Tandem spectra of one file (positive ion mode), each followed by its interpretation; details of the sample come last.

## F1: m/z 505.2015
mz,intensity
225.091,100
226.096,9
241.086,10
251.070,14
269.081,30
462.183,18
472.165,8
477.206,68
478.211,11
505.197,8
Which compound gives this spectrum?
Not annotated. Observed at 319 s.

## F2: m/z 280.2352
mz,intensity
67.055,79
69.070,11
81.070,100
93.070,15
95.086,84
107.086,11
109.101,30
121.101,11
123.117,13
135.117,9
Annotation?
Ion formula C18H31O2+; adduct and structure open. The selected precursor is its M+1 isotope peak. (p = 0.98). Observed at 351 s.

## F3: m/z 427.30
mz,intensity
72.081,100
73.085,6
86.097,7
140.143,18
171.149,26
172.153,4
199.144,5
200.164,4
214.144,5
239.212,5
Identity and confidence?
Best ion formula, uncertain: C22H40N3O5+. The selected precursor is its M+1 isotope peak. (p = 0.74). Observed at 313 s.

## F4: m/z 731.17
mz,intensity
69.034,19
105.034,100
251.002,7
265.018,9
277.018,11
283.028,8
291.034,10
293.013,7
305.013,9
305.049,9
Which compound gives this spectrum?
Fragments with one fitting formula: 69.034 C4H5O+. Observed at 354 s.

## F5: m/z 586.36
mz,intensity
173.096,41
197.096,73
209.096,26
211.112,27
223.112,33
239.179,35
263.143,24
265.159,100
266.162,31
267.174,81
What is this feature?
Not annotated. Observed at 305 s.

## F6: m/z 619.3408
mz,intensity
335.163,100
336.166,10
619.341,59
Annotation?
Unassigned. Observed at 343 s.

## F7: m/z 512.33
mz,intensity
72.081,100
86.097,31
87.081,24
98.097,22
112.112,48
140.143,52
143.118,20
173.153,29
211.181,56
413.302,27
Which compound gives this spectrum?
Fragments with one fitting formula: 143.118 C7H15N2O+, 140.143 C9H18N+, 112.112 C7H14N+, 98.097 C6H12N+, 87.081 C5H11O+, 86.097 C5H12N+, 72.081 C4H10N+. Often a marker: 86.097 (leucine or isoleucine immonium); isomers are possible. Observed at 359 s.

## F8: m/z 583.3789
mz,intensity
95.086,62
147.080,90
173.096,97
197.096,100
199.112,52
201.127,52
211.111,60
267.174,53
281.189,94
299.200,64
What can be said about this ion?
Fragments with one fitting formula: 95.086 C7H11+. Observed at 347 s.

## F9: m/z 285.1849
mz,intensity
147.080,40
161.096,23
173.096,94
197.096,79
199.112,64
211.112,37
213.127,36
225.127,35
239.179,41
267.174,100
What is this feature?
Fragments with one fitting formula: 147.080 C10H11O+. Observed at 374 s.

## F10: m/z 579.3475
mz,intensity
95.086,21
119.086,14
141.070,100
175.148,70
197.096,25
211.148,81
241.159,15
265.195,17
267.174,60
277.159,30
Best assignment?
Fragments with one fitting formula: 141.070 C11H9+, 119.086 C9H11+, 95.086 C7H11+. Observed at 363 s.

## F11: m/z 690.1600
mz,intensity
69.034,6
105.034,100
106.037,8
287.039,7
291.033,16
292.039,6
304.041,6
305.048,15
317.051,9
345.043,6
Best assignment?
Fragments with one fitting formula: 69.034 C4H5O+. Observed at 335 s.

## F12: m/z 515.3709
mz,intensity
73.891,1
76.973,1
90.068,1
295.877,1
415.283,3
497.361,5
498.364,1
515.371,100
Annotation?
No confident match or formula. Observed at 339 s.

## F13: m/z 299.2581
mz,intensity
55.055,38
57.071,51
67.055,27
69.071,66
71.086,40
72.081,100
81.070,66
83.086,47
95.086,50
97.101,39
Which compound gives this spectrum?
Fragments with one fitting formula: 97.101 C7H13+, 95.086 C7H11+, 83.086 C6H11+, 81.070 C6H9+, 72.081 C4H10N+, 71.086 C5H11+, 69.071 C5H9+, 67.055 C5H7+. Observed at 312 s.

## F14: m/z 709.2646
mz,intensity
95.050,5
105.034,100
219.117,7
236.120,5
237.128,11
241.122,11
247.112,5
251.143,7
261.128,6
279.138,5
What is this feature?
Unassigned. Observed at 366 s.

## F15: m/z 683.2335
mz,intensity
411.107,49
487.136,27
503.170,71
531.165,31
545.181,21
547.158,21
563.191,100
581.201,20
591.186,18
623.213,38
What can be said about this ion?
No annotation. Observed at 362 s.

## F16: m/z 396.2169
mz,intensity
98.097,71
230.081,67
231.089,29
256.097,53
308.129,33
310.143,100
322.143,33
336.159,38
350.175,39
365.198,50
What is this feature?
Fragments with one fitting formula: 98.097 C6H12N+. Observed at 347 s.

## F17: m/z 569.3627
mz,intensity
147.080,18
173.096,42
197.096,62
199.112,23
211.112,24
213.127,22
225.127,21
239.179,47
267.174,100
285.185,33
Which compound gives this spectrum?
No annotation. Observed at 360 s.

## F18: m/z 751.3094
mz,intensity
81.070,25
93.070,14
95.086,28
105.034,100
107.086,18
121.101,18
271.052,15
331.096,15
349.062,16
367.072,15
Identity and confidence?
Fragments with one fitting formula: 121.101 C9H13+, 107.086 C8H11+, 95.086 C7H11+, 93.070 C7H9+, 81.070 C6H9+. Observed at 315 s.

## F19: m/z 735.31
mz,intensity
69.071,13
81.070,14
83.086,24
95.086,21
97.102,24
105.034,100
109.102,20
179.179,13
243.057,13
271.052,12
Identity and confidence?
Fragments with one fitting formula: 109.102 C8H13+, 97.102 C7H13+, 95.086 C7H11+, 83.086 C6H11+, 81.070 C6H9+, 69.071 C5H9+. Observed at 338 s.

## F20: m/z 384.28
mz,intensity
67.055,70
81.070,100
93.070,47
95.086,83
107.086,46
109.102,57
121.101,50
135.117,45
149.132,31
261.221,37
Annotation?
Fragments with one fitting formula: 149.132 C11H17+, 135.117 C10H15+, 121.101 C9H13+, 109.102 C8H13+, 107.086 C8H11+, 95.086 C7H11+, 93.070 C7H9+, 81.070 C6H9+, 67.055 C5H7+. Observed at 372 s.

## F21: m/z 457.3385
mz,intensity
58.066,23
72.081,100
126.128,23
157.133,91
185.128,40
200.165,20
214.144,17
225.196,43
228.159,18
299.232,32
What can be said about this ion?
Fragments with one fitting formula: 157.133 C8H17N2O+, 126.128 C8H16N+, 72.081 C4H10N+. Observed at 302 s.

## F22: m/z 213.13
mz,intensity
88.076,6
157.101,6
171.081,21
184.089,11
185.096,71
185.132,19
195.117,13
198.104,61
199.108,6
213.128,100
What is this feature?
Unknown. Observed at 300 s.

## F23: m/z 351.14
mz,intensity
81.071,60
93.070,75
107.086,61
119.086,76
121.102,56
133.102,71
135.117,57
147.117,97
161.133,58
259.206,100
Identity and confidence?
Fragments with one fitting formula: 161.133 C12H17+, 147.117 C11H15+, 135.117 C10H15+, 133.102 C10H13+, 121.102 C9H13+, 119.086 C9H11+, 107.086 C8H11+, 93.070 C7H9+. Observed at 299 s.

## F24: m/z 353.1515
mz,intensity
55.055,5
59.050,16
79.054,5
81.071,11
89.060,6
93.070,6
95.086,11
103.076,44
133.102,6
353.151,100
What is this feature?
Fragments with one fitting formula: 133.102 C10H13+, 103.076 C5H11O2+, 95.086 C7H11+, 93.070 C7H9+, 89.060 C4H9O2+, 81.071 C6H9+, 79.054 C6H7+, 59.050 C3H7O+, 55.055 C4H7+. Observed at 304 s.

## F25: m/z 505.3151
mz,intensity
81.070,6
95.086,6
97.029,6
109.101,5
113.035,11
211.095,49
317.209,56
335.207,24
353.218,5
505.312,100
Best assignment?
Fragments with one fitting formula: 113.035 C4H5N2O2+, 109.101 C8H13+, 97.029 C5H5O2+, 95.086 C7H11+, 81.070 C6H9+. Observed at 373 s.

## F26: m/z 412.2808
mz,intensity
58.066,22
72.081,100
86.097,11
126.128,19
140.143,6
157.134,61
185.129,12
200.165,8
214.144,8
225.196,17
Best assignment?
Fragments with one fitting formula: 157.134 C8H17N2O+, 140.143 C9H18N+, 126.128 C8H16N+, 86.097 C5H12N+, 72.081 C4H10N+. Observed at 301 s.

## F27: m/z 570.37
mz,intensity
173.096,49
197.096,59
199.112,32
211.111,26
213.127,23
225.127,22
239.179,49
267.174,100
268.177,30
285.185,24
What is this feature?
Unassigned. Observed at 347 s.

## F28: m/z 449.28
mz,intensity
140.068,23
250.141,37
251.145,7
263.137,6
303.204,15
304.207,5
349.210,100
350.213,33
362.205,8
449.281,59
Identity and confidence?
Best ion formula, uncertain: C22H39N3NaO5+. The selected precursor is its M+1 isotope peak. (p = 0.65). Observed at 313 s.

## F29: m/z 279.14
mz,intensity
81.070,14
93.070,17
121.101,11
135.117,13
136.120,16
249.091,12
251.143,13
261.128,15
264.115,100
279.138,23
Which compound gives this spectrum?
Fragments with one fitting formula: 135.117 C10H15+, 121.101 C9H13+, 93.070 C7H9+, 81.070 C6H9+. Observed at 313 s.

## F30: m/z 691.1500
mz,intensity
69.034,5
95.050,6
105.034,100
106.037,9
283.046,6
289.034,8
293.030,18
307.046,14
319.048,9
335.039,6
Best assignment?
Fragments with one fitting formula: 95.050 C6H7O+, 69.034 C4H5O+. Observed at 334 s.

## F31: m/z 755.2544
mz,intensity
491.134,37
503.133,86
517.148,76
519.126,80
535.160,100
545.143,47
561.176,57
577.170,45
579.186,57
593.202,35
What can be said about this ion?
Unassigned. Observed at 338 s.

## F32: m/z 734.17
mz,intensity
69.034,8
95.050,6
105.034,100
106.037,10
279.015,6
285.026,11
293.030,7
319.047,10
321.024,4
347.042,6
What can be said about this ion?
Fragments with one fitting formula: 95.050 C6H7O+, 69.034 C4H5O+. Observed at 356 s.

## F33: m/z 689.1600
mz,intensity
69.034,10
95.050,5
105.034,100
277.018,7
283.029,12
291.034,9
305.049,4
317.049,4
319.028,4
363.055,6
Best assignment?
Fragments with one fitting formula: 95.050 C6H7O+, 69.034 C4H5O+. Observed at 337 s.

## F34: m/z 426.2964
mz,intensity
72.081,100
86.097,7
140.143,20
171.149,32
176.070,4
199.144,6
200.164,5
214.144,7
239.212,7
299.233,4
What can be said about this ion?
Fragments with one fitting formula: 140.143 C9H18N+, 86.097 C5H12N+, 72.081 C4H10N+. Observed at 312 s.

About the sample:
Organism: Euphorbiaceae
Mass spectrometer: Q-Exactive Plus
Preparation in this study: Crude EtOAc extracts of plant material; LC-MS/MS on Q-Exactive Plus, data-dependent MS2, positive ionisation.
Material: plant crude extract
Setting: New Caledonia
Method: Q-Exactive Plus, ddMS2, positive mode
Extract: ethyl acetate
Data set: New Caledonian Euphorbiaceae part2
